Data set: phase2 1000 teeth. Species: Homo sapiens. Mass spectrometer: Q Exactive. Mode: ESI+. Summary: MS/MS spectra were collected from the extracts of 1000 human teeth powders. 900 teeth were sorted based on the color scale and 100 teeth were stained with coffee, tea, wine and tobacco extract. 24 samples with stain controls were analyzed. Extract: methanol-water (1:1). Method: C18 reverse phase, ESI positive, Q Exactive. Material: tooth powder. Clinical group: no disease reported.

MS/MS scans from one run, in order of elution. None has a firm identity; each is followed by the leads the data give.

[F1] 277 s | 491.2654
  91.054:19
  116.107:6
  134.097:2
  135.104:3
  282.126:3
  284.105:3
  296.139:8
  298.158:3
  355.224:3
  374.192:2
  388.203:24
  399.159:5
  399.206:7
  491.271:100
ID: Small ions: 134.097 C9H12N+, 116.107 C6H14NO+, 91.054 C7H7+. Commonly read as 91.054 (benzyl or tropylium), though other structures fit. No confident formula. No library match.

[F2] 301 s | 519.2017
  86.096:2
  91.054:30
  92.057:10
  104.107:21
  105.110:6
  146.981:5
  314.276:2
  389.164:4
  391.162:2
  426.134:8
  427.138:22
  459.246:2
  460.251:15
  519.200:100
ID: Small ions: 104.107 C5H14NO+, 91.054 C7H7+, 86.096 C5H12N+. Commonly read as 104.107 (choline), 91.054 (benzyl or tropylium), though other structures fit. No confident formula. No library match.

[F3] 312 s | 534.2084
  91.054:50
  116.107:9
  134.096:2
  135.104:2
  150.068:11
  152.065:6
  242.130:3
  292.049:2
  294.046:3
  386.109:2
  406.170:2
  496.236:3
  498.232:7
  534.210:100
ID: Precursor loses HCl to 498.232. Small ions: 116.107 C6H14NO+, 91.054 C7H7+. Commonly read as 91.054 (benzyl or tropylium), though other structures fit. No confident formula. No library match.

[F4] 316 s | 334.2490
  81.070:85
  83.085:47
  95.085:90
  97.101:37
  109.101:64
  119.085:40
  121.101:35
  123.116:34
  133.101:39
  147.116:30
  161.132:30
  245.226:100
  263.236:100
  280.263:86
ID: Small ions: 161.132 C12H17+, 147.116 C11H15+, 133.101 C10H13+, 123.116 C9H15+, 121.101 C9H13+, 119.085 C9H11+, 109.101 C8H13+, 97.101 C7H13+, 95.085 C7H11+, 83.085 C6H11+, 81.070 C6H9+. Tentative formulas, best first: C17H37NO3P+ 0.12; C19H32N3O2+ 0.09. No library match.

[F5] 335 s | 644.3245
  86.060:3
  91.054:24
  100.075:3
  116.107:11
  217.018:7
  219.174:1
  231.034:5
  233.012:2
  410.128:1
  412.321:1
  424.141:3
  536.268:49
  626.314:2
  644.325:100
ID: Tentative formulas, best first: C31H50NO13+ 0.81. Under C31H50NO13+: peaks explained: 626.314 C31H48NO12+, 536.268 C24H42NO12+, 231.034 C5H11O10+, 217.018 C4H9O10+, 116.107 C6H14NO+, 100.075 C5H10NO+, 91.054 C7H7+, 86.060 C4H8NO+. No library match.

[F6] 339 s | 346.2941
  81.070:18 "C6H9+"
  83.085:5 "C6H11+"
  85.065:7 "C5H9O+"
  93.070:5 "C7H9+"
  95.085:18 "C7H11+"
  107.085:5 "C8H11+"
  109.101:9 "C8H13+"
  121.101:9 "C9H13+"
  123.116:6 "C9H15+"
  135.116:7 "C10H15+"
  251.236:4 "C17H31O+ (C2H9NO3 lost)"
  261.221:5 "C18H29O+ (CH11NO3 lost)"
  279.231:21 "C18H31O2+ (CH9NO2 lost)"
  311.257:100 "C19H35O3+ (H2O + NH3 lost)"
ID: C19H40NO4+; most likely C19H36O4 as [M+NH4]+. No structure assigned. Estimated probability 0.89.

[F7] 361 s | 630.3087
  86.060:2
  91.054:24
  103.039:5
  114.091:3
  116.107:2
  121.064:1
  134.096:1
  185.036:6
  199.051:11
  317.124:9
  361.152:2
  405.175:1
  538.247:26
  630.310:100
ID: Small ions: 134.096 C9H12N+, 116.107 C6H14NO+, 114.091 C6H12NO+, 103.039 C4H7O3+, 91.054 C7H7+, 86.060 C4H8NO+. Commonly read as 91.054 (benzyl or tropylium), though other structures fit. No confident formula. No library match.

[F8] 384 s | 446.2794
  81.070:1
  85.101:6 "C6H13+"
  87.044:28 "C4H7O2+"
  89.060:17
  91.054:44 "C7H7+"
  104.070:11 "C4H10NO2+"
  128.107:2
  155.025:20 "C8H8ClO+"
  199.051:5 "C10H12ClO2+"
  217.062:51
  267.149:3 "C16H24ClO+"
  343.203:1
  354.219:48 "C20H33ClNO2+ (C7H8 lost)"
  446.281:100 "C27H41ClNO2+ (precursor)"
ID: Tentative composition C27H41ClNO2+. Estimated probability 0.89.
